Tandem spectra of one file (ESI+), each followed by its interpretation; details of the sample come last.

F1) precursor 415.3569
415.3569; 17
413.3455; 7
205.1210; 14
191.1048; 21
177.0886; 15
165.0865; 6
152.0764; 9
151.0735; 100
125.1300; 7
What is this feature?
Ion formula probably C28H47O2+. Class: Prenol lipids. A better scan would help confirm this. Estimated probability 0.85. Elutes at 5.6 min.
Fragment ions: 151.0735 C9H11O2+ | 177.0886 C11H13O2+ | 191.1048 C12H15O2+ | 205.1210 C13H17O2+ | 415.3569 precursor
Possible structures for C28H46O2 [M+H]+ (probability): CC(C)=CCCC(C)CCCC(C)CCCC1(C)CCc2cc(O)c(C)c(C)c2O1: 0.23 | CC(C)=CCCC(C)CCCC(C)CCCC1(C)CCc2c(C)c(O)cc(C)c2O1: 0.11 | not listed: 0.66

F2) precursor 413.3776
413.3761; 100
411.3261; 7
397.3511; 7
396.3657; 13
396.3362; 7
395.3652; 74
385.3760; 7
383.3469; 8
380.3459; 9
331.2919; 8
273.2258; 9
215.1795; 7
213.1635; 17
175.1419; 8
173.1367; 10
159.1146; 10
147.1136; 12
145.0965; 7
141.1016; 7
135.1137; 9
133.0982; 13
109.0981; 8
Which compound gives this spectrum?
Ion formula probably C29H49O+. Estimated probability 0.57. Elutes at 5.7 min.
Fragment ions: 159.1146 C12H15+ | 213.1635 C16H21+ | 215.1795 C16H23+ (loss of C13H26O) | 395.3652 C29H47+ (loss of H2O) | 413.3761 precursor
Possible structures for C29H48O [M+H]+ (probability): Vitamin D5, C=C1CCC(O)CC1=CC=C1CCCC2(C)C1CCC2C(C)CCC(CC)C(C)C: 0.10 | 4,4-dimethyl-8,14-cholestadien-3beta-ol, CC(C)CCCC(C)C1CC=C2C3=C(CCC21C)C1(C)CCC(O)C(C)(C)C1CC3: 0.05 | not listed: 0.85

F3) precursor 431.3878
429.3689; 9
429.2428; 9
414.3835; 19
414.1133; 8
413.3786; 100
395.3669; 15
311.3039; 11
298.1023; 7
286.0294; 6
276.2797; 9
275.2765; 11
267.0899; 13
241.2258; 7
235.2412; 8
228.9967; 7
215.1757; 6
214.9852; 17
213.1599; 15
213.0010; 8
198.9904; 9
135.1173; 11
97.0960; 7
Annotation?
Ion formula probably C29H51O2+. Estimated probability 0.80. Elutes at 5.7 min.
Fragment ions: 135.1173 C10H15+ | 235.2412 C17H31+ (loss of C12H20O2) | 395.3669 C29H47+ (loss of 2 H2O) | 413.3786 C29H49O+ (loss of H2O)

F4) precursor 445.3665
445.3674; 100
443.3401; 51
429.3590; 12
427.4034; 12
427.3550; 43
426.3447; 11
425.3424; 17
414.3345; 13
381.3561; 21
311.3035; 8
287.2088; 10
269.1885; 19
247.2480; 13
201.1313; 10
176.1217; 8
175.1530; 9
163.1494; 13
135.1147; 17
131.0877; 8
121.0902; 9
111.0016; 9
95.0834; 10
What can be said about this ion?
Ion formula probably C29H49O3+. Elutes at 5.7 min.

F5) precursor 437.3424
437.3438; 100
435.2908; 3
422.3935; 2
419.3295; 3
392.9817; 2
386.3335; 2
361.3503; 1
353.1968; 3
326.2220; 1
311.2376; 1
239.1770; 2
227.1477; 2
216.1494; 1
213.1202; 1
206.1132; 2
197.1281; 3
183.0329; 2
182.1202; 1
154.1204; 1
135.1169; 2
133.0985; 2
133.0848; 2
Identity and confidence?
Ion formula probably C30H45O2+. A better scan would help confirm this. Elutes at 5.7 min.

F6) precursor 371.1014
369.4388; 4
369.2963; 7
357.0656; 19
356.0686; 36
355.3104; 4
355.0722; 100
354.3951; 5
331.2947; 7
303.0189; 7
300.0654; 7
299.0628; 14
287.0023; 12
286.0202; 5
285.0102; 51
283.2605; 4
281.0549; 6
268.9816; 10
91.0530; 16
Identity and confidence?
Reads as siloxane background ion. Estimated probability 0.95. Elutes at 5.7 min.

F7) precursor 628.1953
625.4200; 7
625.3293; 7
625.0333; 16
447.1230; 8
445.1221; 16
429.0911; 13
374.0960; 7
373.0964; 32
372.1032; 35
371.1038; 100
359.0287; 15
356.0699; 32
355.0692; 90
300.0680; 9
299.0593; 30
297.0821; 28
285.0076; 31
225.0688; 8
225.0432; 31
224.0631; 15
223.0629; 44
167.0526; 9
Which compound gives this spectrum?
Reads as siloxane background ion. Estimated probability 0.95. Elutes at 5.7 min.

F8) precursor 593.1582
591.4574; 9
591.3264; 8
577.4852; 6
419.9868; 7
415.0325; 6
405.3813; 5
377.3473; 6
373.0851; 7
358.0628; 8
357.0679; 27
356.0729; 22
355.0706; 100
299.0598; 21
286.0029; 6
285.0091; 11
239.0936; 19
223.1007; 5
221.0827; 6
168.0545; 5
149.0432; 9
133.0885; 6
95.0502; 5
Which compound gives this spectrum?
Reads as siloxane background ion. A better scan would help confirm this. Estimated probability 0.93. Elutes at 5.7 min.

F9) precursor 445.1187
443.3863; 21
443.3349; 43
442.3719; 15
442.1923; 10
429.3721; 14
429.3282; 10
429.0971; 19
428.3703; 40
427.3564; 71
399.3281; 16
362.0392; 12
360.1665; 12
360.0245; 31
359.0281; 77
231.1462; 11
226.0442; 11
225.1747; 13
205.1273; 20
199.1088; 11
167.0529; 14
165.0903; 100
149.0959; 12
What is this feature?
Reads as siloxane background ion. A better scan would help confirm this. Estimated probability 0.93. Elutes at 5.8 min.

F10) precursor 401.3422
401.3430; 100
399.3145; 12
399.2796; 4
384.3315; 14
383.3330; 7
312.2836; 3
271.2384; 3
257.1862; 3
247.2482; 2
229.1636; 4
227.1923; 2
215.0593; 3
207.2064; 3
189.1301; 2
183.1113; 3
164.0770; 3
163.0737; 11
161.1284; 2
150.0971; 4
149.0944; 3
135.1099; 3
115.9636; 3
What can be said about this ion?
Ion formula probably C27H45O2+. Elutes at 5.8 min.

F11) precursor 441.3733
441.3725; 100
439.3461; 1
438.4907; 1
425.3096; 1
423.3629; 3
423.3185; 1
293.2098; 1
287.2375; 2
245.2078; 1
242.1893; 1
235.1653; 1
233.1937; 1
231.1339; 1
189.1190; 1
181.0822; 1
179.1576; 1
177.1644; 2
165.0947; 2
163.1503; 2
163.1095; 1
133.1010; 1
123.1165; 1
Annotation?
The ion is C30H49O2+. Elutes at 5.8 min.

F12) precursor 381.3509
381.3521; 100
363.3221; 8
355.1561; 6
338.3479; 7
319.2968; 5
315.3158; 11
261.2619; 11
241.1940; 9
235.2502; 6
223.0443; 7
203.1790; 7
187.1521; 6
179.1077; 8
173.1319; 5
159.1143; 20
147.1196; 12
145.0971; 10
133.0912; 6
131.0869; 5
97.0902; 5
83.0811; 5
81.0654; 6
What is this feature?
Ion formula probably C28H45+. A better scan would help confirm this. Elutes at 5.8 min.

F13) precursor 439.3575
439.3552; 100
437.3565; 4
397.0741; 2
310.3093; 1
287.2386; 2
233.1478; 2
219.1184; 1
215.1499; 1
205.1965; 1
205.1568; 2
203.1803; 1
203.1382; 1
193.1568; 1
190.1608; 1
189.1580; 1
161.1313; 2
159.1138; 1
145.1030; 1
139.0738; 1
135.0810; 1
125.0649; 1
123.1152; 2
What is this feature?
Ion formula probably C30H47O2+. Elutes at 5.8 min.

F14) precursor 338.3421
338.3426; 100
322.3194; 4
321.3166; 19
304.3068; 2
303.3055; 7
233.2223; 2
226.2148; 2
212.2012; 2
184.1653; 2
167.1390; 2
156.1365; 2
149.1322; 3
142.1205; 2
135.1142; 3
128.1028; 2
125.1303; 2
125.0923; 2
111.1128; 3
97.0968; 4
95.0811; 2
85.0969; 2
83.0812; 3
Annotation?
Tentatively the lipid FA 22:1 amide (C22H43NO, [M+H]+). Estimated probability 0.50. Elutes at 5.9 min.
Fragment ions: 125.1303 C9H17+ | 142.1205 C8H16NO+ (loss of C14H28) | 149.1322 C11H17+ (loss of C11H27NO) | 156.1365 C9H18NO+ (loss of C13H26) | 212.2012 C13H26NO+ (loss of C9H18) | 226.2148 C14H28NO+ (loss of C8H16) | 303.3055 C22H39+ (loss of H2O + NH3) | 321.3166 C22H41O+ (loss of NH3) | 338.3426 precursor

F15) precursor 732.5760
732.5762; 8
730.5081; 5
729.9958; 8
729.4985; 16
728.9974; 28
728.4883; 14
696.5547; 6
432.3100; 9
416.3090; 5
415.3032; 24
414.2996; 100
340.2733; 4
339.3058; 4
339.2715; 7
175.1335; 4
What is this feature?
Ion C44H78NO7+, likely [M+H]+ of C44H77NO7; structure open. Class: Steroids and steroid derivatives. Estimated probability 0.83. Elutes at 5.9 min.
Fragment ions: 175.1335 C9H19O3+ | 339.3058 C25H39+ | 414.2996 C26H40NO3+ | 432.3100 C26H42NO4+ | 696.5547 C44H74NO5+ (loss of 2 H2O) | 732.5762 precursor
Possible structures for C44H77NO7 [M+H]+ (probability): CCCCCCC(O)CCCCCCCCCCC(=O)OC1CCC2(C)C(CCC3C2CC(O)C2(C)C(C(C)CCC(=O)NCC(=O)O)CCC32)C1 (in silico): 0.19 | not listed: 0.81

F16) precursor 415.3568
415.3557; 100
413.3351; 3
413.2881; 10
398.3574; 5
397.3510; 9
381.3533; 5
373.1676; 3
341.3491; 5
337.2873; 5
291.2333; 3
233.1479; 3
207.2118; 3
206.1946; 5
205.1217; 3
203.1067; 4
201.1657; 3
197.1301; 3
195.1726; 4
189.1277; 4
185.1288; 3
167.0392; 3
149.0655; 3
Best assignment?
Ion formula probably C28H47O2+. A better scan would help confirm this. Elutes at 5.9 min.

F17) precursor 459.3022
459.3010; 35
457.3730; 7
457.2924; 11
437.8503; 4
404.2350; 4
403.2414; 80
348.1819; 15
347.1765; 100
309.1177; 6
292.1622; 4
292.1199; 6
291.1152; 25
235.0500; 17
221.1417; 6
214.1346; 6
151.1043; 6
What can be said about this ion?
[M+H]+ of C28H43O3P; best candidate, uncertain: bis(2,4-ditert-butylphenyl) hydrogen phosphite, CC(C)(C)c1ccc(OP(O)Oc2ccc(C(C)(C)C)cc2C(C)(C)C)c(C(C)(C)C)c1. Estimated probability 0.50. Elutes at 6.0 min.
Fragment ions: 235.0500 C12H12O3P+ | 291.1152 C16H20O3P+ (loss of C12H24) | 347.1765 C20H28O3P+ (loss of C8H16) | 403.2414 C24H36O3P+ (loss of C4H8) | 459.3010 precursor
Possible structures for C28H43O3P [M+H]+ (probability): bis(2,4-ditert-butylphenyl) hydrogen phosphite, CC(C)(C)c1ccc(OP(O)Oc2ccc(C(C)(C)C)cc2C(C)(C)C)c(C(C)(C)C)c1: 0.50 | bis(2,6-ditert-butylphenyl) hydrogen phosphite, CC(C)(C)c1cccc(C(C)(C)C)c1OP(O)Oc1c(C(C)(C)C)cccc1C(C)(C)C: 0.03 | not listed: 0.47

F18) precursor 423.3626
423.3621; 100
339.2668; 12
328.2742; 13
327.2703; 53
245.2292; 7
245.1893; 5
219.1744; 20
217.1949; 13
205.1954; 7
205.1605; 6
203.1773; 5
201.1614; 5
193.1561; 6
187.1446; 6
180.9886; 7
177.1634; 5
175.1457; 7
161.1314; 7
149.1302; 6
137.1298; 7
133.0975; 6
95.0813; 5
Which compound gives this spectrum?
The ion is C30H47O+. A better scan would help confirm this. Estimated probability 0.92. Elutes at 6.0 min.
Fragment ions: 149.1302 C11H17+ | 161.1314 C12H17+ | 175.1457 C13H19+ | 177.1634 C13H21+ | 193.1561 C13H21O+ | 201.1614 C15H21+ | 203.1773 C15H23+ | 205.1954 C15H25+ | 217.1949 C16H25+ | 219.1744 C15H23O+ | 245.1893 C17H25O+ (loss of C13H22) | 327.2703 C23H35O+ (loss of C7H12) | 339.2668 C24H35O+ (loss of C6H12) | 423.3621 precursor

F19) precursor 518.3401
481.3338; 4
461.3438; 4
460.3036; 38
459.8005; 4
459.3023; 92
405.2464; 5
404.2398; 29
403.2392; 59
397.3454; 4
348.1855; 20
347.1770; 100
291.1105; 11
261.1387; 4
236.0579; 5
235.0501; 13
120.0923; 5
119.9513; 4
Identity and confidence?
Ion C30H49NO4P+, likely [M+NH4]+ of C30H45O4P; structure open. Estimated probability 0.72. Elutes at 6.0 min.
Fragment ions: 235.0501 C12H12O3P+ | 291.1105 C16H20O3P+ | 347.1770 C20H28O3P+ (loss of C10H21NO) | 397.3454 C28H45O+ (loss of C2H4NO3P) | 403.2392 C24H36O3P+ (loss of C6H13NO) | 459.3023 C28H44O3P+ (loss of C2H5NO)
Possible structures for C30H45O4P [M+NH4]+ (probability): CC(=O)OP(Oc1ccc(C(C)(C)C)cc1C(C)(C)C)Oc1ccc(C(C)(C)C)cc1C(C)(C)C (in silico): 0.19 | not listed: 0.81

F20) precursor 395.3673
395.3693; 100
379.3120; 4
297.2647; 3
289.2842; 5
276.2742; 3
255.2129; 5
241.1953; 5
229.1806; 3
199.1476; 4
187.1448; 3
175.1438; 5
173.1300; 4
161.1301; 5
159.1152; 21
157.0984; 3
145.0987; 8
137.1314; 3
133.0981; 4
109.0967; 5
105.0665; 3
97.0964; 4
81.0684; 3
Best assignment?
Ion formula probably C29H47+. Elutes at 6.0 min.

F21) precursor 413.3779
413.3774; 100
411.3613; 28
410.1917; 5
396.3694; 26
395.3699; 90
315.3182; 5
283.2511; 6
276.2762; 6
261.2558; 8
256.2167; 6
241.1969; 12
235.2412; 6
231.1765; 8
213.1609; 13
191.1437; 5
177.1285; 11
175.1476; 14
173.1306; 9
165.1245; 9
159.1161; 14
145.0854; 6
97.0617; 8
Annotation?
Ion formula probably C29H49O+. Elutes at 6.0 min.

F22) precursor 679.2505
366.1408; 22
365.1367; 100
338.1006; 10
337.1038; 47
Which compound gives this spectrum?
Tentative formulas, best first: C40H39O10+, score 0.18; C38H40NaO10+, score 0.14. Elutes at 6.0 min.

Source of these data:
Sample origin: Homo sapiens
MS platform: maXis
Title: DrugMetabolism
